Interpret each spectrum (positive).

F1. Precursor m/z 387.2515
93.0704 (283, C7H9+), 105.0703 (243, C8H9+), 107.0859 (295, C8H11+), 125.0965 (262, C8H13O+), 135.0807 (410, C9H11O+), 153.0912 (792, C9H13O2+), 171.1019 (320, C9H15O3+), 333.2230 (465), 351.2330 (999), 369.2440 (900)
-> Tentative composition C22H36NaO4+. (p = 0.66). Retention time: 5.7 min.

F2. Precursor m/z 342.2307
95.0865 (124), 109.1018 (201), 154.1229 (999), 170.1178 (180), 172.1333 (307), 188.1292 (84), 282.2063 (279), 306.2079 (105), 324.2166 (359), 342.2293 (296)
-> By mass alone: 109.1018 C8H13+, 95.0865 C7H11+. No formula scored well. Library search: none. Retention time: 5.6 min.

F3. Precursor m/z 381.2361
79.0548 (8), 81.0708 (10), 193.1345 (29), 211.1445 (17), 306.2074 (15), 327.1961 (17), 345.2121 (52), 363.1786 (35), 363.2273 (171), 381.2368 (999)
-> Neutral losses: H2O to 363.2273. By mass alone: 81.0708 C6H9+. No formula scored well. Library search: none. Retention time: 5.7 min.

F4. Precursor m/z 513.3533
305.2226 (150, C18H29N2O2+), 307.2383 (36), 323.2332 (999, C18H31N2O3+ loss of C9H18O4), 377.2429 (40), 395.2549 (174, C21H35N2O5+ loss of C6H14O2), 459.3248 (43, C27H43N2O4+ loss of 3 H2O), 467.2376 (84), 477.3331 (158, C27H45N2O5+ loss of 2 H2O), 495.3436 (470, C27H47N2O6+ loss of H2O), 513.3585 (311, C27H49N2O7+ precursor)
-> Tentative composition C27H49N2O7+. (p = 0.66). Retention time: 6.0 min.

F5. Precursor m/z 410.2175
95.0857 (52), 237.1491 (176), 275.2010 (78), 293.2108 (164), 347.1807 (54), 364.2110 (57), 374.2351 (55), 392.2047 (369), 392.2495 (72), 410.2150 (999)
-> By mass alone: 95.0857 C7H11+. Tentative formulas, best first: C19H33NNaO7+ (81% of fragment height). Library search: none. Retention time: 5.6 min.

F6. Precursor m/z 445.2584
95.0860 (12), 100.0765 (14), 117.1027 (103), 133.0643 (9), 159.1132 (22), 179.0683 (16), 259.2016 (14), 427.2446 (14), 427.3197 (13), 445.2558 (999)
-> Composition C24H38NaO6+; not identified further. Another ion of the same compound would help confirm this. Retention time: 5.9 min.

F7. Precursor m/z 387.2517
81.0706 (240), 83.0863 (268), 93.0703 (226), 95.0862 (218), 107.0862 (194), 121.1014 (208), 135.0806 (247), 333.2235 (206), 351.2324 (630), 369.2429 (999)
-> Neutral losses: H2O to 369.2429, 2 H2O to 351.2324. Tentative formulas, best first: C24H35O4+ (100% of fragment height). If C24H35O4+: fragments: 369.2429 C24H33O3+, 351.2324 C24H31O2+, 333.2235 C24H29O+, 135.0806 C9H11O+, 121.1014 C9H13+, 107.0862 C8H11+, 95.0862 C7H11+, 93.0703 C7H9+, 83.0863 C6H11+, 81.0706 C6H9+. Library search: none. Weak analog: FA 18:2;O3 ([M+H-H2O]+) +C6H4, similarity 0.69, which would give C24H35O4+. Retention time: 6.0 min.

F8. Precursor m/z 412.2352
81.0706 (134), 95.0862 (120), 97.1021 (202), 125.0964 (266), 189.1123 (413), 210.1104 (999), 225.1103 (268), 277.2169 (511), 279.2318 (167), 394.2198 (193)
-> By mass alone: 97.1021 C7H13+, 95.0862 C7H11+, 81.0706 C6H9+. Tentative formulas, best first: C21H34NO7+ (81% of fragment height). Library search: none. Retention time: 5.5 min.

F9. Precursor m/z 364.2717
81.0706 (586, C6H9+), 83.0498 (372, C5H7O+), 85.0655 (334, C5H9O+), 93.0705 (474, C7H9+), 139.1119 (999, C9H15O+), 147.1169 (345, C11H15+), 173.1175 (384, C9H17O3+ loss of C9H21NO3), 207.1382 (506), 275.2009 (839, C18H27O2+ loss of H11NO4), 293.2110 (708, C18H29O3+ loss of H9NO3)
-> Tentatively the lipid FA 18:1;O4 (C18H34O6, [M+NH4]+). (p = 0.71). Retention time: 5.6 min.

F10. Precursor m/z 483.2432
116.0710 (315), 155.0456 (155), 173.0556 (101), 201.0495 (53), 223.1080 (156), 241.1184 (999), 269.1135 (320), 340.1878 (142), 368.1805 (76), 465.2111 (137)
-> By mass alone: 173.0556 C6H9N2O4+, 155.0456 C6H7N2O3+, 116.0710 C5H10NO2+. No formula scored well. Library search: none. Retention time: 5.7 min.

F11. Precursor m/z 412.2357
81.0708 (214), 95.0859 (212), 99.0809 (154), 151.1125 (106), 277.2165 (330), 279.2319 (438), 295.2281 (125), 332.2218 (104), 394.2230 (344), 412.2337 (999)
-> By mass alone: 151.1125 C10H15O+, 99.0809 C6H11O+, 95.0859 C7H11+, 81.0708 C6H9+. No formula scored well. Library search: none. Retention time: 5.6 min.

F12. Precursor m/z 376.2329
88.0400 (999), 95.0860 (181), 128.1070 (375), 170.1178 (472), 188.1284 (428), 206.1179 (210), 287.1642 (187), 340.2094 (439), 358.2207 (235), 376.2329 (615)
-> Tentative formulas, best first: C16H35NNaO7+ (82% of fragment height). Top candidate: [M+Na]+ of C16H35NO7. If C16H35NNaO7+: fragment formulas: 358.2207 C16H33NNaO6+, 206.1179 C12H16NO2+, 188.1284 C9H18NO3+, 170.1178 C9H16NO2+, 128.1070 C7H14NO+, 95.0860 C7H11+, 88.0400 C3H6NO2+. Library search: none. Retention time: 5.7 min.

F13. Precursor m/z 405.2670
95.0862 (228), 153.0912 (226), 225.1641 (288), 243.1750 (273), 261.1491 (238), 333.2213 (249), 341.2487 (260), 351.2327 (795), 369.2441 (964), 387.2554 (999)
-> By mass alone: 95.0862 C7H11+. No formula scored well. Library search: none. Retention time: 5.7 min.

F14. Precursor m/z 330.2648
81.0705 (346, C6H9+), 90.9772 (458), 109.1017 (504, C8H13+), 155.1069 (410, C9H15O2+ loss of C9H21NO2), 173.1175 (919, C9H17O3+ loss of C9H19NO), 195.1380 (354), 277.2157 (347), 295.2271 (345, C18H31O3+ loss of H2O + NH3), 312.2527 (999), 330.2628 (338, C18H36NO4+ precursor)
-> Composition C18H36NO4+; not identified further. (p = 0.98). Retention time: 5.9 min.

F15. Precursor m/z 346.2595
142.1228 (441, C8H16NO+), 160.1335 (412, C8H18NO2+ loss of C10H18O3), 173.1174 (662, C9H17O3+ loss of C9H19NO2), 196.1335 (329), 203.1264 (404), 211.1330 (470), 232.1546 (339, C11H22NO4+ loss of C7H14O), 310.2021 (451), 328.2123 (321), 346.2594 (999, C18H36NO5+ precursor)
-> Likely formula C18H35NO5 ([M+H]+, ion C18H36NO5+). (p = 0.83). Retention time: 5.5 min.

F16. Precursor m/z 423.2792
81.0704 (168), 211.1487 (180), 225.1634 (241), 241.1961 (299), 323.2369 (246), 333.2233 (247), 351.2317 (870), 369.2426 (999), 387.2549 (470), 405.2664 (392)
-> By mass alone: 81.0704 C6H9+. No formula scored well. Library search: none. Retention time: 5.9 min.

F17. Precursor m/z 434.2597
81.0705 (97, C6H9+), 93.0706 (87, C7H9+), 132.0117 (87, C4H6NO2S+), 204.1056 (91, C9H18NO2S+), 244.1369 (187, C12H22NO2S+ loss of C9H18O4), 277.2172 (118, C18H29O2+ loss of C3H11NO4S), 295.2263 (98), 398.2367 (277, C21H36NO4S+ loss of 2 H2O), 416.2477 (999, C21H38NO5S+ loss of H2O), 434.2620 (176, C21H40NO6S+ precursor)
-> Likely formula C21H39NO6S ([M+H]+, ion C21H40NO6S+). (p = 0.89). Retention time: 5.6 min.

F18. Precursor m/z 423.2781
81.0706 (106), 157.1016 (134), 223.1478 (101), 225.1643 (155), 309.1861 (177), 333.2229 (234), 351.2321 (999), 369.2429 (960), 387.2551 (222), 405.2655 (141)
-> By mass alone: 157.1016 C12H13+, 81.0706 C6H9+. Tentative formulas, best first: C23H40N2O3P+ (89% of fragment height). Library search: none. Retention time: 6.0 min.

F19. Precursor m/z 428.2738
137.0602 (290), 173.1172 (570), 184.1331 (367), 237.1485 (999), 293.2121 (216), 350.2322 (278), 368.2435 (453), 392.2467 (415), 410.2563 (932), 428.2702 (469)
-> No formula scored well. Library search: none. Retention time: 5.6 min.

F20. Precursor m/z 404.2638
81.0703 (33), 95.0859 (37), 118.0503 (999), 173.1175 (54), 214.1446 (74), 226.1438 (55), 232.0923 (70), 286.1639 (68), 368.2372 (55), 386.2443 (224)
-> By mass alone: 118.0503 C4H8NO3+. Tentative formulas, best first: C20H38NO7+ (68% of fragment height). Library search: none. Retention time: 5.8 min.

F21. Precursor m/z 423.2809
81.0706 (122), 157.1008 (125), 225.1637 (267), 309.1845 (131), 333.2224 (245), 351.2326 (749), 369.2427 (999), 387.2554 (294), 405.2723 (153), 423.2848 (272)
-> Neutral losses: H2O to 405.2723. By mass alone: 81.0706 C6H9+. No formula scored well. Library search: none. Retention time: 6.0 min.

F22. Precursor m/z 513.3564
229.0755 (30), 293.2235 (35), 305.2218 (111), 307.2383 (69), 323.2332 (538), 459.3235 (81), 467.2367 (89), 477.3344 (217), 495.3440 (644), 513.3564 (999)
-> Tentative formulas, best first: C27H49N2O7+ (83% of fragment height). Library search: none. Retention time: 6.0 min.

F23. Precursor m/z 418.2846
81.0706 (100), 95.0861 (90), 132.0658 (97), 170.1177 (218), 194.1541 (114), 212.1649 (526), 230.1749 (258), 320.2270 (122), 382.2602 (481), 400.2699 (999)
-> By mass alone: 132.0658 C5H10NO3+, 95.0861 C7H11+, 81.0706 C6H9+. No formula scored well. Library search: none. Retention time: 5.6 min.

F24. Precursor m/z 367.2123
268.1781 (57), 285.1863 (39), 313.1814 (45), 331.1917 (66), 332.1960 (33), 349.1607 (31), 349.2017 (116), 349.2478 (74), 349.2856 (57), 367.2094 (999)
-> Neutral losses: H2O to 349.2017, 2 H2O to 331.1917, 3 H2O to 313.1814. No formula scored well. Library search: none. Retention time: 6.0 min.

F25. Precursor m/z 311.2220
81.0706 (245, C6H9+), 83.0863 (255, C6H11+), 93.0706 (259, C7H9+), 95.0861 (326, C7H11+), 109.1016 (260, C8H13+), 111.0807 (240, C7H11O+), 139.1120 (269, C9H15O+ loss of C9H16O3), 163.1119 (307, C11H15O+ loss of C7H16O3), 275.2010 (456, C18H27O2+ loss of 2 H2O), 293.2106 (999)
-> Composition C18H31O4+; not identified further. Class: Fatty Acyls. (p = 1.00). Retention time: 6.0 min.

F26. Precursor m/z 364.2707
81.0706 (577, C6H9+), 83.0498 (378, C5H7O+), 93.0705 (517, C7H9+), 95.0861 (480, C7H11+), 133.1015 (393, C10H13+), 153.1276 (999, C10H17O+), 177.1276 (513, C12H17O+ loss of C6H21NO5), 193.1223 (430, C12H17O2+ loss of C6H21NO4), 275.2007 (858, C18H27O2+ loss of H11NO4), 293.2110 (619, C18H29O3+ loss of H9NO3)
-> Tentatively the lipid FA 18:1;O4 (C18H34O6, [M+NH4]+). (p = 0.58). Retention time: 5.8 min.

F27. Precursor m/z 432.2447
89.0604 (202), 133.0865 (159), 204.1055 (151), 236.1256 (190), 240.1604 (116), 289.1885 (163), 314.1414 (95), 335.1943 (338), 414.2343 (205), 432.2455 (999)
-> Neutral losses: H2O to 414.2343. By mass alone: 133.0865 C6H13O3+, 89.0604 C4H9O2+. No formula scored well. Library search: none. Retention time: 6.0 min.

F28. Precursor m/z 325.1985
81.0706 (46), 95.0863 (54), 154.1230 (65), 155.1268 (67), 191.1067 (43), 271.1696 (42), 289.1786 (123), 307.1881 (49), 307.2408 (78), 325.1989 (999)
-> Neutral losses: H2O to 307.1881, 2 H2O to 289.1786. By mass alone: 95.0863 C7H11+, 81.0706 C6H9+. No formula scored well. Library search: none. Retention time: 5.8 min.

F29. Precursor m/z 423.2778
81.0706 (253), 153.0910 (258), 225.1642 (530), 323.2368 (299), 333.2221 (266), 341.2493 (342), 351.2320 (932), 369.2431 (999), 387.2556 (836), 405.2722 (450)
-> By mass alone: 81.0706 C6H9+. No formula scored well. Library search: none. Retention time: 5.7 min.

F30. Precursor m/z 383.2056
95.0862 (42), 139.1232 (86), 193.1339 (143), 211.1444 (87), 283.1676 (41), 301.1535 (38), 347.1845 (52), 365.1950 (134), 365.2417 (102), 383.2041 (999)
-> Neutral losses: H2O to 365.1950, 2 H2O to 347.1845. By mass alone: 139.1232 C8H15N2+, 95.0862 C7H11+. No formula scored well. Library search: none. Retention time: 5.7 min.

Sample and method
Source: Mus musculus
Instrument: Q Exactive
Study design: Mice were fed a normal, iron-enriched (0.6% Fe) or iron-depleted diet for about three months. Fecal metabolites were tracked over time to see how dietary iron changes the gut metabolome.
Material: feces
Extract: methanol-water (4:1)
Health: healthy
Method: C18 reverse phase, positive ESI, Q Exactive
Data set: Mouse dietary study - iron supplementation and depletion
